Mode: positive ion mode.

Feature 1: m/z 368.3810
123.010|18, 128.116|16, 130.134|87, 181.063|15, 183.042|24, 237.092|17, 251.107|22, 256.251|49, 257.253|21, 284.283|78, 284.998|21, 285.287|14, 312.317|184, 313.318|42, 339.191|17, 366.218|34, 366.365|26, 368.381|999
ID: Precursor loses C4H8 to 312.317. Small ions: 130.134 C6H16N3+. tR 7.0 min.

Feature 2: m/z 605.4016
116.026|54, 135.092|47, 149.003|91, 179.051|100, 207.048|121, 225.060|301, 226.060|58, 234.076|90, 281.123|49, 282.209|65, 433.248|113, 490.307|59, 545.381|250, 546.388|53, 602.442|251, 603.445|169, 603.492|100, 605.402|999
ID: Precursor loses C2H4O2 to 545.381. Small ions: 135.092 C8H11N2+. tR 6.5 min.

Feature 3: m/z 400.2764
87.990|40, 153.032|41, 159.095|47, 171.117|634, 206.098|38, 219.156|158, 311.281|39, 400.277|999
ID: Tentative composition C27H34N3+. Estimated probability 0.54. tR 4.7 min.
Annotated peaks: 400.277: C27H34N3+ precursor; 171.117: C13H15+

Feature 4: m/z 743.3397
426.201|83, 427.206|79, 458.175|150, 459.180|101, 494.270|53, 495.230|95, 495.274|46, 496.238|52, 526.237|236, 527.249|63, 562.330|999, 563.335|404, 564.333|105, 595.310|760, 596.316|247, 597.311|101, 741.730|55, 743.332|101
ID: Ranked ion formulas (unconfirmed): C38H51N2O13+ 0.10. tR 7.5 min.

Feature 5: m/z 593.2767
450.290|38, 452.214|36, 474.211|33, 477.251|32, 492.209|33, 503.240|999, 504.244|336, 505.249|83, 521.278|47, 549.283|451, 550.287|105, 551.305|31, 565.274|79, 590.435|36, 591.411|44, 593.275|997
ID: Ion formula C35H37N4O5+; adduct and structure open. A better scan would help confirm this. Estimated probability 0.96. tR 6.1 min.
Annotated peaks: 593.275: C35H37N4O5+ precursor; 521.278: C34H37N2O3+; 503.240: C29H33N3O5+•

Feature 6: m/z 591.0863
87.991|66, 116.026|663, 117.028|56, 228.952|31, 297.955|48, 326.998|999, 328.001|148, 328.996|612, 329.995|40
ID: Unassigned. tR 1.3 min.

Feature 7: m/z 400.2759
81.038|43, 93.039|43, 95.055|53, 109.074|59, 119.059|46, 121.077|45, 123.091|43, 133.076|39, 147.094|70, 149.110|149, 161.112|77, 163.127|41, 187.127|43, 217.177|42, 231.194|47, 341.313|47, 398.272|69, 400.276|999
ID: Small ions: 133.076 C8H9N2+, 123.091 C7H11N2+, 121.077 C7H9N2+. tR 6.1 min.

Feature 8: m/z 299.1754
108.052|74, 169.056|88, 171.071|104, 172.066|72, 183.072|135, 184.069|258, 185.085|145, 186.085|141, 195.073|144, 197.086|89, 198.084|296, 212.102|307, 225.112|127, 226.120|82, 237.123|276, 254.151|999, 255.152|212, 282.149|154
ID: Precursor loses NH3 to 282.149. tR 0.4 min.

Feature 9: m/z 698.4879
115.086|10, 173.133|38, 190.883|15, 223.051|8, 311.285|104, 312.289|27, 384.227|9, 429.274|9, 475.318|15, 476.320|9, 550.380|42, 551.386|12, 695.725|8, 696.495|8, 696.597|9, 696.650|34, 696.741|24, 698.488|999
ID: Small ions: 173.133 C13H17+, 115.086 C5H11N2O+. tR 7.0 min.

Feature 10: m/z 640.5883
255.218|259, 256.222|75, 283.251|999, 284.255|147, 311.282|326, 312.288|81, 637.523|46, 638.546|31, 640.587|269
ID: Tentative composition C39H78NO5+. Estimated probability 0.69. tR 8.4 min.

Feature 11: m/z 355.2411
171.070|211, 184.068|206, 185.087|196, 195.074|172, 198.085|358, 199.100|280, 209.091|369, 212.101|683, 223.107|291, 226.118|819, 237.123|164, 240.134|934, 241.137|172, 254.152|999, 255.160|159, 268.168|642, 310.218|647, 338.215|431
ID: Precursor loses NH3 to 338.215, CH3NO to 310.218. tR 1.1 min.

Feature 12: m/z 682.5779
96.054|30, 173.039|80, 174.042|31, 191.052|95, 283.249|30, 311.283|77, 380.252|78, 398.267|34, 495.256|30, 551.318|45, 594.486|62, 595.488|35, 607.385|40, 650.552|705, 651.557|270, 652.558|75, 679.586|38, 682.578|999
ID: Precursor loses CH4O to 650.552. Ranked ion formulas (unconfirmed): C44H76NO4+ 0.34. tR 8.4 min.

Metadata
Mass spectrometer: impact HD
Study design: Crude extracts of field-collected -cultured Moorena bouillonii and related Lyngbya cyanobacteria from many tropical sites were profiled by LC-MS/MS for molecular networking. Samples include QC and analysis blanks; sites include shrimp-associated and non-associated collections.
Run type: pooled QC
Project: Moorena bouillonii extracts
Accession: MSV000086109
